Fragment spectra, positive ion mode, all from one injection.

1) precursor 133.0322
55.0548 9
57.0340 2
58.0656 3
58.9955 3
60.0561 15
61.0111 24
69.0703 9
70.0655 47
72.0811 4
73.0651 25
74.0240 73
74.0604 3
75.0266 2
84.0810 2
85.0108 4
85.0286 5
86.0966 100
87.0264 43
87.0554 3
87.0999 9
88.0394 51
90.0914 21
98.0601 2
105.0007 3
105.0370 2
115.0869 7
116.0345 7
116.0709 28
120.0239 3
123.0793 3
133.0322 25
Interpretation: Neutral losses: CH2O2 to 87.0264. Fragments with one fitting formula: 85.0286 C4H5O2+, 73.0651 C4H9O+, 69.0703 C5H9+, 55.0548 C4H7+. Retention 0.3 min.

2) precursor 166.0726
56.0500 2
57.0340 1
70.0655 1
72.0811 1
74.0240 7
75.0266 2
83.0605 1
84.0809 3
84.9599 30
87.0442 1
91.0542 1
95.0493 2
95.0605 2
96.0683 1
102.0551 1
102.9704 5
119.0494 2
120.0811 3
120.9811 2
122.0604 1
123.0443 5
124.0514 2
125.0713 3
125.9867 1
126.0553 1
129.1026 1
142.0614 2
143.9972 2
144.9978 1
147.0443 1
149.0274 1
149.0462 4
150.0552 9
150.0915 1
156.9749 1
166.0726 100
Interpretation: C6H8N5O+; most likely C6H7N5O as [M+H]+. No structure assigned. Retention 0.3 min.

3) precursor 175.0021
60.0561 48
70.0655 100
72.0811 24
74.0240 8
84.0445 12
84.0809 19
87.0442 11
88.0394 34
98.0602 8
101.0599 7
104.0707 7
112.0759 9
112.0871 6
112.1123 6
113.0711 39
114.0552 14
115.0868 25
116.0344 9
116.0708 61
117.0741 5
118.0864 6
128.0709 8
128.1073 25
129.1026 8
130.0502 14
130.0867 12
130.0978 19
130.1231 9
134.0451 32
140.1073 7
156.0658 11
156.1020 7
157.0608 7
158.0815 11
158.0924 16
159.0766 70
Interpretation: No annotation. Retention 0.3 min.

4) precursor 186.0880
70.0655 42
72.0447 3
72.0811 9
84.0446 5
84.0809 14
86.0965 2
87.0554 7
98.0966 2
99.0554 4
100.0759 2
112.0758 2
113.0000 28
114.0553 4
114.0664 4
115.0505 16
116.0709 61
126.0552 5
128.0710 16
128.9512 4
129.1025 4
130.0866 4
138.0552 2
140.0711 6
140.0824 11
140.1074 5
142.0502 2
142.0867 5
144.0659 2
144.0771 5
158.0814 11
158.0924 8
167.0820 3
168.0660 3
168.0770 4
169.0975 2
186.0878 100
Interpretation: Best ion formula, uncertain: C7H12N3O3+. Retention 0.3 min.
Peak assignments: m/z 186.0878 C7H12N3O3+ (precursor) | m/z 168.0770 C7H10N3O2+ (H2O lost) | m/z 158.0924 C6H12N3O2+ (CO lost) | m/z 144.0771 C5H10N3O2+ (C2H2O lost) | m/z 144.0659 C6H10NO3+ (CH2N2 lost) | m/z 140.0824 C6H10N3O+ (CH2O2 lost) | m/z 130.0866 C6H12NO2+ (CN2O lost) | m/z 128.0710 C6H10NO2+ (CH2N2O lost) | m/z 126.0552 C6H8NO2+ (CH4N2O lost) | m/z 116.0709 C5H10NO2+ (C2H2N2O lost) | m/z 115.0505 C4H7N2O2+ (C3H5NO lost) | m/z 114.0664 C4H8N3O+ (C3H4O2 lost) | m/z 114.0553 C5H8NO2+ (C2H4N2O lost) | m/z 99.0554 C4H7N2O+ (C3H5NO2 lost) | m/z 87.0554 C3H7N2O+ (C4H5NO2 lost) | m/z 84.0809 C5H10N+ | m/z 84.0446 C4H6NO+ | m/z 72.0811 C4H10N+ | m/z 72.0447 C3H6NO+ | m/z 70.0655 C4H8N+

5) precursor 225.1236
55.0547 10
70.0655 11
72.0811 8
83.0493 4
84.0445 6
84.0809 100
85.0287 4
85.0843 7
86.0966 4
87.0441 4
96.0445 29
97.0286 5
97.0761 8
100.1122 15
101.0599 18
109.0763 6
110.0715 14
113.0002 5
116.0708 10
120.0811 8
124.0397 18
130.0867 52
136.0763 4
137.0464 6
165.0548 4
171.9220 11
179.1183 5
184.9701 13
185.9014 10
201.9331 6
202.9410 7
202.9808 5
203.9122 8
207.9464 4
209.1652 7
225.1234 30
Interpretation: C11H17N2O3+; most likely C11H16N2O3 as [M+H]+. No structure assigned. Class: Carboxylic acids and derivatives. Retention 0.3 min.
Peak assignments: m/z 225.1234 C11H17N2O3+ (precursor) | m/z 179.1183 C10H15N2O+ (CH2O2 lost) | m/z 165.0548 C9H9O3+ (C2H8N2 lost) | m/z 136.0763 C8H10NO+ (C3H7NO2 lost) | m/z 130.0867 C6H12NO2+ (C5H5NO lost) | m/z 124.0397 C6H6NO2+ | m/z 120.0811 C8H10N+ | m/z 116.0708 C5H10NO2+ | m/z 109.0763 C6H9N2+ | m/z 101.0599 C5H9O2+ | m/z 100.1122 C6H14N+ | m/z 97.0761 C5H9N2+ | m/z 97.0286 C5H5O2+ | m/z 96.0445 C5H6NO+ | m/z 87.0441 C4H7O2+ | m/z 86.0966 C5H12N+ | m/z 85.0287 C4H5O2+ | m/z 84.0809 C5H10N+ | m/z 84.0445 C4H6NO+ | m/z 83.0493 C5H7O+ | m/z 72.0811 C4H10N+ | m/z 70.0655 C4H8N+ | m/z 55.0547 C4H7+

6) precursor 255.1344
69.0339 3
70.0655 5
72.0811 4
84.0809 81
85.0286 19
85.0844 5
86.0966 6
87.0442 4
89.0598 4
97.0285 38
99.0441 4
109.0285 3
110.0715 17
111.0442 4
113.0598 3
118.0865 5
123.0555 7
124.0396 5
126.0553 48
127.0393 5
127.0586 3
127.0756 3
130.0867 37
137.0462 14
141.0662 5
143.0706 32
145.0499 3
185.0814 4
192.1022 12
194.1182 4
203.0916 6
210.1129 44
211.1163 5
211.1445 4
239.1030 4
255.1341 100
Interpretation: C12H19N2O4+; most likely C12H18N2O4 as [M+H]+. No structure assigned. Class: Carboxylic acids and derivatives. Retention 0.3 min.
Peak assignments: m/z 255.1341 C12H19N2O4+ (precursor) | m/z 239.1030 C11H15N2O4+ (CH4 lost) | m/z 211.1445 C11H19N2O2+ (CO2 lost) | m/z 210.1129 C11H16NO3+ (CH3NO lost) | m/z 194.1182 C11H16NO2+ (CH3NO2 lost) | m/z 192.1022 C11H14NO2+ (CH5NO2 lost) | m/z 185.0814 C9H13O4+ (C3H6N2 lost) | m/z 143.0706 C7H11O3+ | m/z 141.0662 C6H9N2O2+ | m/z 130.0867 C6H12NO2+ | m/z 127.0393 C6H7O3+ | m/z 126.0553 C6H8NO2+ | m/z 124.0396 C6H6NO2+ | m/z 123.0555 C6H7N2O+ | m/z 118.0865 C5H12NO2+ | m/z 111.0442 C6H7O2+ | m/z 99.0441 C5H7O2+ | m/z 97.0285 C5H5O2+ | m/z 89.0598 C4H9O2+ | m/z 87.0442 C4H7O2+ | m/z 86.0966 C5H12N+ | m/z 85.0286 C4H5O2+ | m/z 84.0809 C5H10N+ | m/z 72.0811 C4H10N+ | m/z 70.0655 C4H8N+
Structure candidates for C12H18N2O4 [M+H]+, most likely first: 0.12 Pyridosine, Cc1cc(=O)c(O)cn1CCCCC(N)C(=O)O | 0.07 Furosine, NC(CCCCNCC(=O)c1ccco1)C(=O)O | 0.81 not listed

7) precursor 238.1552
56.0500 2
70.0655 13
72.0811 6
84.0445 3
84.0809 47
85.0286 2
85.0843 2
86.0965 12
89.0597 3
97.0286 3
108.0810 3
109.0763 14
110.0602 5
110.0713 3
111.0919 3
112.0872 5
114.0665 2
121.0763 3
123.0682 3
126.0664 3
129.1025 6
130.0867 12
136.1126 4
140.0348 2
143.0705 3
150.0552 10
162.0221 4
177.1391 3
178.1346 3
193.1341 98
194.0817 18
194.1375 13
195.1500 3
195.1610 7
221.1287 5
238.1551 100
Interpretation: Best ion formula, uncertain: C12H20N3O2+. Class: Carboxylic acids and derivatives. Retention 0.3 min.
Peak assignments: m/z 238.1551 C12H20N3O2+ (precursor) | m/z 221.1287 C12H17N2O2+ (NH3 lost) | m/z 193.1341 C11H17N2O+ (CH3NO lost) | m/z 150.0552 C8H8NO2+ (C4H12N2 lost) | m/z 136.1126 C9H14N+ | m/z 130.0867 C6H12NO2+ | m/z 129.1025 C6H13N2O+ | m/z 112.0872 C5H10N3+ | m/z 110.0602 C6H8NO+ | m/z 109.0763 C6H9N2+ | m/z 86.0965 C5H12N+ | m/z 84.0809 C5H10N+ | m/z 72.0811 C4H10N+ | m/z 70.0655 C4H8N+
Structure candidates for C12H19N3O2 [M+H]+, most likely first: 0.28 2-amino-6-(pyridin-2-ylmethylamino)hexanoic acid, NC(CCCCNCc1ccccn1)C(=O)O | 0.07 2-amino-6-(pyridin-3-ylmethylamino)hexanoic acid, NC(CCCCNCc1cccnc1)C(=O)O | 0.65 not listed

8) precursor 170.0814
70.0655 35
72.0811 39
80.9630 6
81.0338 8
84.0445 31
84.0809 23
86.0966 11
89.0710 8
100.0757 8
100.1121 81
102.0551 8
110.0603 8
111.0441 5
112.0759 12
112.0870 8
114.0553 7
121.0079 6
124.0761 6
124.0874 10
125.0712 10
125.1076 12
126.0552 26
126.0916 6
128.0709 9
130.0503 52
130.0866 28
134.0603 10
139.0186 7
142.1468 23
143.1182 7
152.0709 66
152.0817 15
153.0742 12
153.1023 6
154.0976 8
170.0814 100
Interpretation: Ion formula C8H12NO3+; adduct and structure open. Retention 0.3 min.
Peak assignments: m/z 170.0814 C8H12NO3+ (precursor) | m/z 152.0709 C8H10NO2+ (H2O lost) | m/z 134.0603 C8H8NO+ (2 H2O lost) | m/z 130.0503 C5H8NO3+ (C3H4 lost) | m/z 128.0709 C6H10NO2+ (C2H2O lost) | m/z 126.0916 C7H12NO+ (CO2 lost) | m/z 126.0552 C6H8NO2+ (C2H4O lost) | m/z 124.0761 C7H10NO+ (CH2O2 lost) | m/z 114.0553 C5H8NO2+ (C3H4O lost) | m/z 112.0759 C6H10NO+ (C2H2O2 lost) | m/z 111.0441 C6H7O2+ (C2H5NO lost) | m/z 110.0603 C6H8NO+ (C2H4O2 lost) | m/z 102.0551 C4H8NO2+ (C4H4O lost) | m/z 100.0757 C5H10NO+ (C3H2O2 lost) | m/z 86.0966 C5H12N+ (C3O3 lost) | m/z 84.0809 C5H10N+ (C3H2O3 lost) | m/z 84.0445 C4H6NO+ (C4H6O2 lost) | m/z 81.0338 C5H5O+ (C3H7NO2 lost) | m/z 72.0811 C4H10N+ (C4H2O3 lost) | m/z 70.0655 C4H8N+

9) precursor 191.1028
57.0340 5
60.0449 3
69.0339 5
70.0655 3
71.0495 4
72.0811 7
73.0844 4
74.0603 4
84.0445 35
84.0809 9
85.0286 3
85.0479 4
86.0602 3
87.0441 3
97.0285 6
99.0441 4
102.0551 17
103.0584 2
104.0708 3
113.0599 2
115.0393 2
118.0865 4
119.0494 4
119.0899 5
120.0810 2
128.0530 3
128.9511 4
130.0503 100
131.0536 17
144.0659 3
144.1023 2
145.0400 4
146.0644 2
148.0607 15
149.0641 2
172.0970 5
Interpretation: C7H15N2O4+; most likely C7H14N2O4 as [M+H]+. No structure assigned. Retention 0.3 min.
Peak assignments: m/z 148.0607 C5H10NO4+ (C2H5N lost) | m/z 130.0503 C5H8NO3+ (C2H7NO lost) | m/z 102.0551 C4H8NO2+ (C3H7NO2 lost) | m/z 97.0285 C5H5O2+ (C2H10N2O2 lost) | m/z 84.0809 C5H10N+ | m/z 84.0445 C4H6NO+ | m/z 72.0811 C4H10N+ | m/z 69.0339 C4H5O+ | m/z 57.0340 C3H5O+
Structure candidates for C7H14N2O4 [M+H]+, most likely first: 0.30 alanyl-threonine, CC(N)C(=O)NC(C(=O)O)C(C)O | 0.04 2-(3-aminobutanoylamino)-3-hydroxypropanoic acid, CC(N)CC(=O)NC(CO)C(=O)O | 0.66 not listed

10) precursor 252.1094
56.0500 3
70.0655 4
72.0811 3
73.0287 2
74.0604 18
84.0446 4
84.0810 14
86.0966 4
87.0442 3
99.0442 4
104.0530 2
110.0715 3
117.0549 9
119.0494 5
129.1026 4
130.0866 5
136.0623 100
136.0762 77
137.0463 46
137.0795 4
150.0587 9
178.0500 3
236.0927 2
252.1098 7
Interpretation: [M+H]+ of C10H13N5O3; best candidate, uncertain: Deoxyadenosine, Nc1ncnc2c1ncn2C1CC(O)C(CO)O1. Class: Purine nucleosides. Retention 0.4 min.
Peak assignments: m/z 252.1098 C10H14N5O3+ (precursor) | m/z 137.0463 C5H5N4O+ | m/z 136.0762 C8H10NO+ | m/z 136.0623 C5H6N5+ | m/z 130.0866 C6H12NO2+ | m/z 117.0549 C5H9O3+ | m/z 99.0442 C5H7O2+ | m/z 84.0810 C5H10N+ | m/z 74.0604 C3H8NO+ | m/z 70.0655 C4H8N+
Structure candidates for C10H13N5O3 [M+H]+, most likely first: 0.63 Deoxyadenosine, Nc1ncnc2c1ncn2C1CC(O)C(CO)O1 | 0.37 not listed

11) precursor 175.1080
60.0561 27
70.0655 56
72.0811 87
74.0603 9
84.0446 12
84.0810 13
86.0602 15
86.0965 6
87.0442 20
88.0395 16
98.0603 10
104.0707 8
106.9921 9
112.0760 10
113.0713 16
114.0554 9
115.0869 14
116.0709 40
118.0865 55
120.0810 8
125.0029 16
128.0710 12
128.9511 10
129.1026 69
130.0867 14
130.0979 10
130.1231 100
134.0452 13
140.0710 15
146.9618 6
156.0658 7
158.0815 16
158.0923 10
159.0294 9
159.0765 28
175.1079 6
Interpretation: Likely Gly-Val, CC(C)C(NC(=O)CN)C(=O)O or a close isomer (C7H14N2O3, [M+H]+). Class: Carboxylic acids and derivatives. Retention 0.4 min.
Peak assignments: m/z 175.1079 C7H15N2O3+ (precursor) | m/z 159.0765 C6H11N2O3+ (CH4 lost) | m/z 158.0815 C7H12NO3+ (NH3 lost) | m/z 140.0710 C7H10NO2+ (H2O + NH3 lost) | m/z 130.0867 C6H12NO2+ (CH3NO lost) | m/z 129.1026 C6H13N2O+ (CH2O2 lost) | m/z 128.0710 C6H10NO2+ (CH5NO lost) | m/z 118.0865 C5H12NO2+ (C2H3NO lost) | m/z 116.0709 C5H10NO2+ (C2H5NO lost) | m/z 115.0869 C5H11N2O+ (C2H4O2 lost) | m/z 114.0554 C5H8NO2+ (C2H7NO lost) | m/z 113.0713 C5H9N2O+ (C2H6O2 lost) | m/z 112.0760 C6H10NO+ (CH5NO2 lost) | m/z 104.0707 C4H10NO2+ (C3H5NO lost) | m/z 98.0603 C5H8NO+ (C2H7NO2 lost) | m/z 88.0395 C3H6NO2+ (C4H9NO lost) | m/z 87.0442 C4H7O2+ (C3H8N2O lost) | m/z 86.0965 C5H12N+ (C2H3NO3 lost) | m/z 86.0602 C4H8NO+ (C3H7NO2 lost) | m/z 84.0810 C5H10N+ (C2H5NO3 lost) | m/z 84.0446 C4H6NO+ (C3H9NO2 lost) | m/z 74.0603 C3H8NO+ | m/z 72.0811 C4H10N+ | m/z 70.0655 C4H8N+
Structure candidates for C7H14N2O3 [M+H]+, most likely first: 0.83 Gly-Val, CC(C)C(NC(=O)CN)C(=O)O | 0.17 not listed

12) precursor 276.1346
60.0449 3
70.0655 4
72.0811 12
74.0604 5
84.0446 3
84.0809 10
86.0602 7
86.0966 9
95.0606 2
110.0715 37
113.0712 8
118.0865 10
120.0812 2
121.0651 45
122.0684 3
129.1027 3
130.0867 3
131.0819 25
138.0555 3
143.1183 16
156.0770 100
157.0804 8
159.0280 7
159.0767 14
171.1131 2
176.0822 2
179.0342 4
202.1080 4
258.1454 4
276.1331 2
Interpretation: Best ion formula, uncertain: C14H18N3O3+. The call may need more than this one scan. Retention 0.4 min.
Peak assignments: m/z 276.1331 C14H18N3O3+ (precursor) | m/z 159.0767 C6H11N2O3+ | m/z 156.0770 C6H10N3O2+ | m/z 131.0819 C5H11N2O2+ | m/z 121.0651 C8H9O+ | m/z 118.0865 C5H12NO2+ | m/z 113.0712 C5H9N2O+ | m/z 110.0715 C5H8N3+ | m/z 86.0966 C5H12N+ | m/z 86.0602 C4H8NO+ | m/z 84.0809 C5H10N+ | m/z 74.0604 C3H8NO+ | m/z 72.0811 C4H10N+ | m/z 70.0655 C4H8N+
Structure candidates for C14H17N3O3 [M+H]+, most likely first: 0.32 Alanyl-tryptophan, CC(N)C(=O)NC(Cc1c[nH]c2ccccc12)C(=O)O | 0.68 not listed

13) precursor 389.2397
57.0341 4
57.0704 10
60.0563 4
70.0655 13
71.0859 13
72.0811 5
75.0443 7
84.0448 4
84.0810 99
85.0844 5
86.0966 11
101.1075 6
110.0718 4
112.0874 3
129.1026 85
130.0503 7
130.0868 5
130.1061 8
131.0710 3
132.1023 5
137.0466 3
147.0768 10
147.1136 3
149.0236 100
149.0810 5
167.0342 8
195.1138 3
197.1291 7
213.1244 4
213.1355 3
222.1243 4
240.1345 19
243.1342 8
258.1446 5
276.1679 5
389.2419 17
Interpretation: C17H33N4O6+; most likely C17H32N4O6 as [M+H]+. No structure assigned. Retention 0.4 min.
Peak assignments: m/z 389.2419 C17H33N4O6+ (precursor) | m/z 258.1446 C11H20N3O4+ | m/z 243.1342 C11H19N2O4+ | m/z 240.1345 C11H18N3O3+ | m/z 197.1291 C10H17N2O2+ | m/z 167.0342 C8H7O4+ | m/z 149.0810 C6H13O4+ | m/z 149.0236 C8H5O3+ | m/z 147.0768 C5H11N2O3+ | m/z 132.1023 C6H14NO2+ | m/z 130.0868 C6H12NO2+ | m/z 130.0503 C5H8NO3+ | m/z 129.1026 C6H13N2O+ | m/z 110.0718 C5H8N3+ | m/z 101.1075 C5H13N2+ | m/z 86.0966 C5H12N+ | m/z 84.0810 C5H10N+ | m/z 84.0448 C4H6NO+ | m/z 75.0443 C3H7O2+ | m/z 72.0811 C4H10N+ | m/z 71.0859 C5H11+ | m/z 70.0655 C4H8N+ | m/z 57.0704 C4H9+ | m/z 57.0341 C3H5O+
Structure candidates for C17H32N4O6 [M+H]+, most likely first: 0.08 Lys-Glu-Ile, CCC(C)C(NC(=O)C(CCC(=O)O)NC(=O)C(N)CCCCN)C(=O)O | 0.08 Lys-Glu-Leu, CC(C)CC(NC(=O)C(CCC(=O)O)NC(=O)C(N)CCCCN)C(=O)O | 0.84 not listed

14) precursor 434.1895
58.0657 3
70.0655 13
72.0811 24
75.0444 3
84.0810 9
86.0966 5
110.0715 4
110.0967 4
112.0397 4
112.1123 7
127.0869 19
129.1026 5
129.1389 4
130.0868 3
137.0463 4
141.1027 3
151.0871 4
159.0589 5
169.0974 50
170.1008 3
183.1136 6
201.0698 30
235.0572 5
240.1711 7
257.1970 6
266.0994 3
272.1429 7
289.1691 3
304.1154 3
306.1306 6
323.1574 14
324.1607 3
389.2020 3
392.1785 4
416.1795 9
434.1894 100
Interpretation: C17H32N5O4S2+; most likely C17H31N5O4S2 as [M+H]+. No structure assigned. Class: Carboxylic acids and derivatives. Retention 0.4 min.
Peak assignments: m/z 434.1894 C17H32N5O4S2+ (precursor) | m/z 416.1795 C17H30N5O3S2+ (H2O lost) | m/z 392.1785 C15H30N5O3S2+ (C2H2O lost) | m/z 323.1574 C12H27N4O2S2+ | m/z 306.1306 C12H24N3O2S2+ | m/z 304.1154 C12H22N3O2S2+ | m/z 289.1691 C12H25N4O2S+ | m/z 272.1429 C12H22N3O2S+ | m/z 266.0994 C9H20N3O2S2+ | m/z 257.1970 C12H25N4O2+ | m/z 240.1711 C12H22N3O2+ | m/z 183.1136 C9H15N2O2+ | m/z 169.0974 C8H13N2O2+ | m/z 159.0589 C6H11N2OS+ | m/z 151.0871 C8H11N2O+ | m/z 141.1027 C7H13N2O+ | m/z 130.0868 C6H12NO2+ | m/z 129.1389 C7H17N2+ | m/z 129.1026 C6H13N2O+ | m/z 127.0869 C6H11N2O+ | m/z 112.1123 C7H14N+ | m/z 112.0397 C5H6NO2+ | m/z 110.0967 C7H12N+ | m/z 110.0715 C5H8N3+ | m/z 86.0966 C5H12N+ | m/z 84.0810 C5H10N+ | m/z 75.0444 C3H7O2+ | m/z 72.0811 C4H10N+ | m/z 70.0655 C4H8N+ | m/z 58.0657 C3H8N+

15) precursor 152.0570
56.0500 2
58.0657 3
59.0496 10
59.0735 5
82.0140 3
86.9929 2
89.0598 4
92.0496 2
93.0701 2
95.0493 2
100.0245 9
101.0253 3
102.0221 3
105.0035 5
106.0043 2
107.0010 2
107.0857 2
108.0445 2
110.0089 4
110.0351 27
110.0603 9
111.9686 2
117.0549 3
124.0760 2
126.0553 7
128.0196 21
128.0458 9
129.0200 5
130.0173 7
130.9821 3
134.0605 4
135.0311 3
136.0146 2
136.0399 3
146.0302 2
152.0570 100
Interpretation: Best ion formula, uncertain: C5H6N5O+. Retention 0.4 min.

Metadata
Organism: Homo sapiens
Mass spectrometer: Q Exactive
Preparation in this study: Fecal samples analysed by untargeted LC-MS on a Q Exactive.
Material: feces
Clinical group: inflammatory bowel disease
Study: IBD Stool Samples Metabolomics
Repository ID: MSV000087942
